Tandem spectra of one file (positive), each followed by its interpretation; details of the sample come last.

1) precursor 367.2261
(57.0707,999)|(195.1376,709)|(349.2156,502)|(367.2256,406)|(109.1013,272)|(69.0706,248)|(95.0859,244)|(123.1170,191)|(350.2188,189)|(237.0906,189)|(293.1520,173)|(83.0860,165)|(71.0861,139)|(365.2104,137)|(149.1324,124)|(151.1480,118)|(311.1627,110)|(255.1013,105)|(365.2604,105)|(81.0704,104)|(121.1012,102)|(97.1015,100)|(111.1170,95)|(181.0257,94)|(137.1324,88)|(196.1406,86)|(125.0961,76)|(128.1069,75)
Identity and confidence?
Mass differences fit H2O to 349.2156. Ion C24H31O3+, likely [M+H]+ of C24H30O3; structure open. The spectrum may be mixed. Observed at 11.6 min. CE 30.

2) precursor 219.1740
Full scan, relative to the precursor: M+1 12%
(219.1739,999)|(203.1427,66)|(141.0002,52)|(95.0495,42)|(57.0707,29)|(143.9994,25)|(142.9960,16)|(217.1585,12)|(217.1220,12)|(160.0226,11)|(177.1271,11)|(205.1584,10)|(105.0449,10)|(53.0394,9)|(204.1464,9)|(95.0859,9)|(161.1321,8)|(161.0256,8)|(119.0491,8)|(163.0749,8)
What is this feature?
Mass differences fit C3H6 to 177.1271. Fragment formulas: 205.1584 C14H21O+, 203.1427 C14H19O+, 177.1271 C12H17O+, 95.0495 C6H7O+, 57.0707 C4H9+, 53.0394 C4H5+. Ion formula probably C15H23O+. Observed at 11.6 min. CE 30.

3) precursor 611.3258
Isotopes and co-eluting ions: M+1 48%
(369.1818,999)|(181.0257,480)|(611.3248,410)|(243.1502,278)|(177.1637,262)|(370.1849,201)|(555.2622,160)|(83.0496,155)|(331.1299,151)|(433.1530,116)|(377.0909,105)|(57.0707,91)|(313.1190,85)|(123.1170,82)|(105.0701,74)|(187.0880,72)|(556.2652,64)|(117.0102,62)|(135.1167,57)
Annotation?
Small ions: 135.1167 C10H15+, 105.0701 C8H9+, 83.0496 C5H7O+. No formula scored well. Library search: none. Observed at 11.6 min. CE 30.

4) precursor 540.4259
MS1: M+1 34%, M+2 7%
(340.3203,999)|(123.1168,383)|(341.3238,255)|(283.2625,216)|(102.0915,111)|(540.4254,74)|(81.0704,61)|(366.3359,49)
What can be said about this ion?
Ion C31H58NO6+, likely [M+H]+ of C31H57NO6; structure open. Observed at 11.6 min. CE 30.

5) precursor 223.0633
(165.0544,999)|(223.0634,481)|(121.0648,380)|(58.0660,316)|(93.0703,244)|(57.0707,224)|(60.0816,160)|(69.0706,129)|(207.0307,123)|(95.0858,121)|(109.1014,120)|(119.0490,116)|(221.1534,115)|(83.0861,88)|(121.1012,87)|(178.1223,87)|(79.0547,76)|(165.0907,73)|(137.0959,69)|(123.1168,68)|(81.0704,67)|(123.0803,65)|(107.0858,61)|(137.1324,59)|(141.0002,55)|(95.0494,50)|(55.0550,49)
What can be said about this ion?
Small ions: 121.0648 C8H9O+, 95.0858 C7H11+, 93.0703 C7H9+. No formula scored well. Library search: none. Observed at 11.6 min. CE 30.

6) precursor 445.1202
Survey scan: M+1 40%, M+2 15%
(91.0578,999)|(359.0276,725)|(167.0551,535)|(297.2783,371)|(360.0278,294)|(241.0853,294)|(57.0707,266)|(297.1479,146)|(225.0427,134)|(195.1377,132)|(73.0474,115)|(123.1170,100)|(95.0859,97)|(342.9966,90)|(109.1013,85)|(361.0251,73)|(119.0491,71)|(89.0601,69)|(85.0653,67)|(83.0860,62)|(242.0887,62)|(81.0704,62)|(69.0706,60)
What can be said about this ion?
Likely metal adduct ion. Observed at 11.6 min. CE 30.

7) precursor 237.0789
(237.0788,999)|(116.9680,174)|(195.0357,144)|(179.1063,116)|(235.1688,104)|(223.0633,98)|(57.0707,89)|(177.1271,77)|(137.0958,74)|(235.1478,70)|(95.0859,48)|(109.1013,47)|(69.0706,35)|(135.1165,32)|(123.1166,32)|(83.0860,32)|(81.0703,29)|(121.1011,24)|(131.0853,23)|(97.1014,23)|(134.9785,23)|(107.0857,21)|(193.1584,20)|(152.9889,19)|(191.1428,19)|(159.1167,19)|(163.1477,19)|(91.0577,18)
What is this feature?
Small ions: 109.1013 C8H13+, 95.0859 C7H11+, 69.0706 C5H9+. No formula scored well. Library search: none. Observed at 11.6 min. CE 30.

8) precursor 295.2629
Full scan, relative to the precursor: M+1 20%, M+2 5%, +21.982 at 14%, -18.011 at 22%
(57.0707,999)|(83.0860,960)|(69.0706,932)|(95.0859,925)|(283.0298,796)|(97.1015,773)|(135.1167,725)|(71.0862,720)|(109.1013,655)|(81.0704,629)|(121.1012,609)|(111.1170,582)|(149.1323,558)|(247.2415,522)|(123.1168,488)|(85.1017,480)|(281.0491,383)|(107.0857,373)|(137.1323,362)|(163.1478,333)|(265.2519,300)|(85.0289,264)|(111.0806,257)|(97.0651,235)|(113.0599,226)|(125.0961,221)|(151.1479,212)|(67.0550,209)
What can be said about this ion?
Mass differences fit CH2O to 265.2519. Composition C19H35O2+; not identified further. A better scan would help confirm this. Observed at 11.6 min. CE 30.

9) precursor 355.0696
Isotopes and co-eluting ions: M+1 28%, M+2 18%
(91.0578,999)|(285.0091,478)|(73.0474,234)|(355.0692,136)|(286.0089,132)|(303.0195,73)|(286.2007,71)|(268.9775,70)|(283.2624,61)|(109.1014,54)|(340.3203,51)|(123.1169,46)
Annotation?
Likely siloxane background ion. Observed at 11.6 min. CE 30.

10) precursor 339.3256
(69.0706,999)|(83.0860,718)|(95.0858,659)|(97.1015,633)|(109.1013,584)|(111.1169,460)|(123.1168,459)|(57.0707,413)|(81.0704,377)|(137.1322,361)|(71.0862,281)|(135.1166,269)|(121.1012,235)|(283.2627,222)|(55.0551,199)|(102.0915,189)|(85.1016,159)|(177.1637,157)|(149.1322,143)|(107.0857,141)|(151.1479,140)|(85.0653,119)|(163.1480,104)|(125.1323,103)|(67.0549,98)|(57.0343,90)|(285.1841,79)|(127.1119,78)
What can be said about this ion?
Fragment formulas: 95.0858 C7H11+, 83.0860 C6H11+, 69.0706 C5H9+. Tentatively 8-hydroxydocosanoic acid, CCCCCCCCCCCCCCC(O)CCCCCCC(=O)O or a related isomer (C22H44O3, [M+H-H2O]+). The spectrum may be mixed. Observed at 11.6 min. CE 30.

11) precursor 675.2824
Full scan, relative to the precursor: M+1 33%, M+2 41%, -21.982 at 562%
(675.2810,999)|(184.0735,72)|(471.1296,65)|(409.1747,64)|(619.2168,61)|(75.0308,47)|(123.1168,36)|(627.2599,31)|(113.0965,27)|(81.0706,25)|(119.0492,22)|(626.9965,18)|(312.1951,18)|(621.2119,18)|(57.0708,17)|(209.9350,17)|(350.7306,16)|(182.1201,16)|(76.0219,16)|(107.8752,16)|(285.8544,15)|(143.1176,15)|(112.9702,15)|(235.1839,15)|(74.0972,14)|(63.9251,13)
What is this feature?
Small ions: 113.0965 C7H13O+, 81.0706 C6H9+, 74.0972 C4H12N+. No formula scored well. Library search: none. Observed at 11.6 min. CE 30.

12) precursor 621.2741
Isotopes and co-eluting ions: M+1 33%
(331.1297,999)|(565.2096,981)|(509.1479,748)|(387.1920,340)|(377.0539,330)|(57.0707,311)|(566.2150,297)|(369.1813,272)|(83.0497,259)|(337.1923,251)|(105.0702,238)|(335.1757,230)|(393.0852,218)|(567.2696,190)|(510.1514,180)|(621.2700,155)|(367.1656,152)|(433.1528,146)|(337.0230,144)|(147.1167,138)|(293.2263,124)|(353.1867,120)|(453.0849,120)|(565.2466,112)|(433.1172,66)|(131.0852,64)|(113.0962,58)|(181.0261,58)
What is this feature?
Small ions: 147.1167 C11H15+, 105.0702 C8H9+, 83.0497 C5H7O+. No formula scored well. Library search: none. Observed at 11.6 min. CE 30.

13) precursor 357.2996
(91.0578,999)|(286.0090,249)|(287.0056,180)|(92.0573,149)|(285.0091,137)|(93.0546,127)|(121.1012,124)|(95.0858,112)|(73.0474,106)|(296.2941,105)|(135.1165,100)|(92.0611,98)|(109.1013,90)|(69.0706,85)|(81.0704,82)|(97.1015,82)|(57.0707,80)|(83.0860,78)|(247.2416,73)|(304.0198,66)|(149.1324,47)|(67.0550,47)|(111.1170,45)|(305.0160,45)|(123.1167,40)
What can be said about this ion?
Ion formula probably C21H41O4+. Some main peaks are unassigned, so the spectrum may be mixed. The spectrum may be mixed. Observed at 11.6 min. CE 30.

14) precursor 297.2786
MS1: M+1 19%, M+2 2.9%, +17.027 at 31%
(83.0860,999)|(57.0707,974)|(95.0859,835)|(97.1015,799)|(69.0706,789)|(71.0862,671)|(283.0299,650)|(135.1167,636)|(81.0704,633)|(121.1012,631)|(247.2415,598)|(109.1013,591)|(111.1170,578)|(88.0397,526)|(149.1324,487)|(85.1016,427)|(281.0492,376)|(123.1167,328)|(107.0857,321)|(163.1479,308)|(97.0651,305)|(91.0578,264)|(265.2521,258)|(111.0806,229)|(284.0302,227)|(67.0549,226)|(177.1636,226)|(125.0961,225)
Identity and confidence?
Mass differences fit CH4O to 265.2521. A weak lead: FA 18:1 methyl ester, C19H36O2, [M+H]+. Observed at 11.7 min. CE 30.

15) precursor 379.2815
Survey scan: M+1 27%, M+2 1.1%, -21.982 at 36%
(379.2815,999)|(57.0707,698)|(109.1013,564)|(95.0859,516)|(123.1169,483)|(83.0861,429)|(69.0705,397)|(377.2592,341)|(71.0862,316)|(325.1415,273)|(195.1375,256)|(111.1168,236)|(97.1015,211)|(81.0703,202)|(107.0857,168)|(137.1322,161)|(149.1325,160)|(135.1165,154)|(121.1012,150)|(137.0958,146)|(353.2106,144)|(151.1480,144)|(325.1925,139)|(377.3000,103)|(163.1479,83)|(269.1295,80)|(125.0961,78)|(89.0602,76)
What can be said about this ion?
Ion C21H40NaO4+, likely [M+Na]+ of C21H40O4; structure open. Observed at 11.7 min. CE 30.

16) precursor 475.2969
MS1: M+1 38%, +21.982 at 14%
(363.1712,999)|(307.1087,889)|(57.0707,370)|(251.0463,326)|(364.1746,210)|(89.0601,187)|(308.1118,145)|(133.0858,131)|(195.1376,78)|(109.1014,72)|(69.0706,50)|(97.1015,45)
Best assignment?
Ion C28H44O4P+, likely [M+H]+ of C28H43O4P; structure open. Observed at 11.7 min. CE 30.

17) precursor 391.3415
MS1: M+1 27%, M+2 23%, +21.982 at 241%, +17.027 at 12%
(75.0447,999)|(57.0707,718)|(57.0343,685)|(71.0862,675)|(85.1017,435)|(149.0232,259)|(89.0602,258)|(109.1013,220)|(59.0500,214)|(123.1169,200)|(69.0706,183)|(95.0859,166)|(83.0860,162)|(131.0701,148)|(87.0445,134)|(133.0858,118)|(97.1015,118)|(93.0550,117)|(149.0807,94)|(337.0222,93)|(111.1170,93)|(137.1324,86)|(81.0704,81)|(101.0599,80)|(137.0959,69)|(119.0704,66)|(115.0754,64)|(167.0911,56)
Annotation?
Tentatively 3-(3-hexadecoxy-2-hydroxypropoxy)propane-1,2-diol, CCCCCCCCCCCCCCCCOCC(O)COCC(O)CO or a related isomer (C22H46O5, [M+H]+). Class: Glycerolipids. Observed at 11.7 min. CE 30.
Structure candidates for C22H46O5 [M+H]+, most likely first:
  3-(3-hexadecoxy-2-hydroxypropoxy)propane-1,2-diol, CCCCCCCCCCCCCCCCOCC(O)COCC(O)CO, p=0.22
  CC(C)CCCC(C)CCCC(C)CCCOCC(O)COCC(O)CO, p=0.14
  none of these, p=0.64

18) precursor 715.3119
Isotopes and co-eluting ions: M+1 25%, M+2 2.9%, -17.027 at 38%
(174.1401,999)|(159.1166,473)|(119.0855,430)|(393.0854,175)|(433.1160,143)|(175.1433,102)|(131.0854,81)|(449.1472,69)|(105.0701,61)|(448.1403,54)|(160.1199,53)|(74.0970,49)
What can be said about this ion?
Small ions: 159.1166 C12H15+, 131.0854 C10H11+, 119.0855 C9H11+. No formula scored well. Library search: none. Observed at 11.7 min. CE 30.

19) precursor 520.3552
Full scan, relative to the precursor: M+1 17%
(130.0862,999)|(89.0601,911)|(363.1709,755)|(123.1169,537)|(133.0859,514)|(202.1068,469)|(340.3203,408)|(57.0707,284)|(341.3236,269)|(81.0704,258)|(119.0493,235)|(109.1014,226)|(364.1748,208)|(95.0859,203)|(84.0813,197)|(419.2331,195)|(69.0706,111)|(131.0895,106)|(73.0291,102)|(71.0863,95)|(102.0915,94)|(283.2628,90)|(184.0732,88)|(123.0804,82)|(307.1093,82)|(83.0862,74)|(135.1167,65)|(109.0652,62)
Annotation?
Small ions: 133.0859 C6H13O3+, 130.0862 C6H12NO2+, 89.0601 C4H9O2+. No formula scored well. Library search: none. Observed at 11.7 min. CE 30.

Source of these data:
Organism: Cricetulus griseus
MS platform: Thermo Q Exactive Orbitrap
Material: Golgi membrane from CHO cells
Extract: acidified chloroform/methanol (1:2)
Run details: chromatography: Reversed phase; ACQUITY BEH C8 column (2.1 × 100 mm, 1.7 µm); Golgi membrane sample
Project: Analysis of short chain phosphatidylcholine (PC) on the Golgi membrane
